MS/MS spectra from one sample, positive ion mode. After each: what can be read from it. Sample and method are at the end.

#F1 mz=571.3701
102.0658 = 12
124.0800 = 8
133.0852 = 23 "C6H13O3+"
146.0929 = 11
155.0981 = 6
171.1374 = 100 "C10H19O2+"
172.1395 = 13
177.1121 = 17
333.2278 = 6 "C17H33O6+"
571.3644 = 6 "C27H55O12+ (precursor)"
Assignment: Tentative composition C27H55O12+. Confidence 0.58. Observed at 4.6 min.
Possible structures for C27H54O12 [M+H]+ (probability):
CCCCCCCC(=O)OCCOCCOCCOCCOCC(O)COCCOCCOCCOCCO (8%)
CCCCCCCC(=O)OCCOCCOCCOCCOCCOCCOCCOCCOCC(O)CO (7%)
other (85%)

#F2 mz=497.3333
133.0818 = 10
171.1368 = 100 "C10H19O2+"
172.0589 = 9
172.1409 = 12
177.1199 = 9
177.8193 = 5
182.8534 = 4
215.1602 = 8
304.2206 = 7
497.3370 = 16
Assignment: Likely formula C24H48O10 ([M+H]+, ion C24H49O10+). Confidence 0.79. Observed at 5.0 min.
Possible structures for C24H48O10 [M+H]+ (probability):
CCCCCCCC(=O)OCCOCCOCCOCCOCCOCCOCCOCCO (45%)
CCCCC(CC)C(=O)OCCOCCOCCOCCOCCOCCOCCOCCO (8%)
other (47%)

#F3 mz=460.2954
133.0851 = 9 "C6H13O3+"
151.0949 = 18 "C6H15O4+"
195.1220 = 28 "C8H19O5+"
257.2520 = 8
319.2843 = 36 "C18H39O4+ (C2H7NO4S lost)"
320.2918 = 6
363.3118 = 100 "C20H43O5+ (H3NO3S lost)"
364.3152 = 34
377.2032 = 5
385.2941 = 10
Assignment: [M+NH4]+ of C20H42O8S; a weak lead is CCCCCCCCCCCCOCCOCCOCCOCCOS(=O)(=O)O or something close to it. Likely class: Organic sulfuric acids and derivatives. Confidence 0.59. Observed at 5.2 min.
Possible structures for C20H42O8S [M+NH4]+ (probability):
CCCCCCCCCCCCOCCOCCOCCOCCOS(=O)(=O)O (59%)
other (41%)

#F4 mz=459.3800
95.0827 = 6
124.0774 = 6
147.1178 = 6 "C11H15+"
171.1395 = 16
338.3072 = 12 "C21H40NO2+ (C4H11NO3 lost)"
356.3160 = 100 "C21H42NO3+ (C4H9NO2 lost)"
357.3201 = 39
358.3219 = 12
439.2826 = 7
459.3785 = 32 "C25H51N2O5+ (precursor)"
Assignment: [M+H]+ of C25H50N2O5; a weak lead is CCCCCCCCC(O)C(O)CCCCCCCC(=O)NCCC[N+](C)(C)CC(=O)[O-] or something close to it. Confidence 0.51. Observed at 4.6 min.
Possible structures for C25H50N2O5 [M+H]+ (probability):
CCCCCCCCC(O)C(O)CCCCCCCC(=O)NCCC[N+](C)(C)CC(=O)[O-] (51%)
other (49%)

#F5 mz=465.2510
199.1679 = 11 "C12H23O2+"
200.1713 = 3
317.2300 = 2
385.2947 = 100 "C20H42NaO5+ (SO3 lost)"
386.2967 = 27
387.2955 = 2
Assignment: Likely formula C20H42O8S ([M+Na]+, ion C20H42NaO8S+). Confidence 0.74. Observed at 5.2 min.
Possible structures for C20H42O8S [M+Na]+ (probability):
CCCCCCCCCCCCOCCOCCOCCOCCOS(=O)(=O)O (37%)
other (63%)

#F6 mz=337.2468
126.0477 = 20
155.1425 = 10 "C10H19O+ (C7H15N2NaO2 lost)"
212.1995 = 36 "C13H26NO+ (C4H8NNaO2 lost)"
234.1827 = 56
235.1839 = 17
252.1989 = 8
279.2438 = 60 "C17H31N2O+ (H3NaO2 lost)"
280.2394 = 15
299.0363 = 8
337.2470 = 100 "C17H34N2NaO3+ (precursor)"
Assignment: Tentatively 2-[3-(decanoylamino)propyl-dimethylazaniumyl]acetate, CCCCCCCCCC(=O)NCCC[N+](C)(C)CC(=O)[O-] (C17H34N2O3, [M+Na]+). Confidence 0.69. Observed at 3.9 min.
Possible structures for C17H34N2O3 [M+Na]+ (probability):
2-[3-(decanoylamino)propyl-dimethylazaniumyl]acetate, CCCCCCCCCC(=O)NCCC[N+](C)(C)CC(=O)[O-] (69%)
other (31%)

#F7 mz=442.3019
133.0845 = 23 "C6H13O3+ (piece *CCOCCOCCO)"
143.1050 = 100 "C8H15O2+ (piece *CCOC(=O)CCCCC)"
144.1105 = 9
145.1081 = 11
212.1921 = 11
275.1856 = 9
327.2177 = 11 "C18H31O5+ (C2H13NO4 lost)"
371.1778 = 9
425.2739 = 13 "C20H41O9+ (NH3 lost)"
442.2990 = 16 "C20H44NO9+ (precursor)"
Assignment: [M+NH4]+ of C20H40O9, probably CCCCCC(=O)OCCOCCOCCOCCOCCOCCOCCO. Likely class: Fatty Acyls. Confidence 0.71. Observed at 4.2 min.
Possible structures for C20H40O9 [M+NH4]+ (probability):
CCCCCC(=O)OCCOCCOCCOCCOCCOCCOCCO (71%)
other (29%)

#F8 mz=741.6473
211.2060 = 2
268.2645 = 100 "C17H34NO+"
269.2681 = 14
371.3276 = 53
372.3304 = 9
741.6459 = 5 "C42H85N4O6+ (precursor)"
Assignment: Tentative composition C42H85N4O6+. Confidence 0.81. Observed at 5.3 min.

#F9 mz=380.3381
133.0855 = 27
151.0963 = 9 "C6H15O4+"
177.1128 = 25
195.1217 = 27 "C8H19O5+ (C12H27N lost)"
199.1691 = 100 "C12H23O2+ (C8H23NO3 lost)"
200.1695 = 16
257.2462 = 13
317.2286 = 10
363.3116 = 22 "C20H43O5+ (NH3 lost)"
364.3120 = 15
Assignment: [M+NH4]+ of C20H42O5; a weak lead is 3,6,9,12-Tetraoxatetracosan-1-ol, CCCCCCCCCCCCOCCOCCOCCOCCO or something close to it. Confidence 0.63. Observed at 5.2 min.
Possible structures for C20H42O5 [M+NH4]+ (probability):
3,6,9,12-Tetraoxatetracosan-1-ol, CCCCCCCCCCCCOCCOCCOCCOCCO (63%)
other (37%)

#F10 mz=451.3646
133.0861 = 100
169.1956 = 20 "C12H25+"
177.1111 = 52
221.1375 = 44
257.2458 = 28 "C16H33O2+ (C8H18O5 lost)"
283.1758 = 32 "C12H27O7+ (C12H24 lost)"
284.1786 = 20
341.6953 = 17
363.3139 = 15
451.3595 = 28 "C24H51O7+ (precursor)"
Assignment: Likely formula C24H50O7 ([M+H]+, ion C24H51O7+). Confidence 0.78. Observed at 5.5 min.
Possible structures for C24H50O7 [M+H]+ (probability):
Hexaethylene glycol monododecyl ether, CCCCCCCCCCCCOCCOCCOCCOCCOCCOCCO (38%)
CCCCCCCCOCCOCCOCCOCCOCCOCCCCCCO (8%)
CCCCCCCCCCCCC(O)COCCOCCOCCOCCOCCO (5%)
CCCCCCCC(CCCC)OCCOCCOCCOCCOCCOCCO (3%)
other (46%)

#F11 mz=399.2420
113.1288 = 11
124.9882 = 12 "C2H5O4S+"
133.0843 = 44 "C6H13O3+"
151.0962 = 100 "C6H15O4+"
152.0970 = 8
169.1929 = 17 "C12H25+"
213.2194 = 10 "C14H29O+ (C4H10O6S lost)"
257.2472 = 16 "C16H33O2+ (C2H6O5S lost)"
319.2856 = 91 "C18H39O4+ (SO3 lost)"
320.2903 = 19
Assignment: [M+H]+ of C18H38O7S; a weak lead is 2-[2-(2-dodecoxyethoxy)ethoxy]ethyl hydrogen sulfate, CCCCCCCCCCCCOCCOCCOCCOS(=O)(=O)O or something close to it. Likely class: Organic sulfuric acids and derivatives. Confidence 0.52. Observed at 5.1 min.
Possible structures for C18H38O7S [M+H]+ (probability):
2-[2-(2-dodecoxyethoxy)ethoxy]ethyl hydrogen sulfate, CCCCCCCCCCCCOCCOCCOCCOS(=O)(=O)O (52%)
other (48%)

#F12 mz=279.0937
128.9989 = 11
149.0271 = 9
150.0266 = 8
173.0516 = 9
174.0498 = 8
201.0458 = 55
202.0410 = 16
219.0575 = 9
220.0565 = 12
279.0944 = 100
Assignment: [M+H]+ of C18H15OP: Triphenylphosphine oxide, O=P(c1ccccc1)(c1ccccc1)c1ccccc1. Observed at 4.4 min.

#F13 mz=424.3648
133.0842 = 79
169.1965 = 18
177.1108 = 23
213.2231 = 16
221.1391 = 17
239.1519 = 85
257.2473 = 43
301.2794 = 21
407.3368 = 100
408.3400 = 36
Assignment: [M+NH4]+ of C22H46O6; a weak lead is Laureth-5, CCCCCCCCCCCCOCCOCCOCCOCCOCCO or something close to it. Observed at 5.5 min.

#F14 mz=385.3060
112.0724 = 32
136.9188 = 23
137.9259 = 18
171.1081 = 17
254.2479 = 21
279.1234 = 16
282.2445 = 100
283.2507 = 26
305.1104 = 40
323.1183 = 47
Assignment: Tentative composition C21H41N2O4+. Some main peaks are unassigned, so the spectrum may be mixed. Observed at 4.6 min.

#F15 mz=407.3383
113.1311 = 11 "C8H17+"
133.0847 = 100
151.0944 = 14 "C6H15O4+"
177.1139 = 31
213.2222 = 12 "C14H29O+ (C8H18O5 lost)"
239.1498 = 77 "C10H23O6+ (C12H24 lost)"
240.1546 = 11
257.2464 = 20 "C16H33O2+ (C6H14O4 lost)"
363.3167 = 14
407.3365 = 35 "C22H47O6+ (precursor)"
Assignment: [M+H]+ of C22H46O6; a weak lead is Laureth-5, CCCCCCCCCCCCOCCOCCOCCOCCOCCO or something close to it. Likely class: Organooxygen compounds. Confidence 0.63. Observed at 5.5 min.
Possible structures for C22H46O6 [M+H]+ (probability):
Laureth-5, CCCCCCCCCCCCOCCOCCOCCOCCOCCO (63%)
CCCCCCCCCC(C)COCCOCCOCCOCCOCCO (4%)
CCCCCCCC(C)CCCOCCOCCOCCOCCOCCO (3%)
CCCCCCCCC(C)CCOCCOCCOCCOCCOCCO (3%)
CCCCCCC(C)CCCCOCCOCCOCCOCCOCCO (3%)
other (24%)

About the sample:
Study organism: Homo sapiens
Acquired on: maXis
Title: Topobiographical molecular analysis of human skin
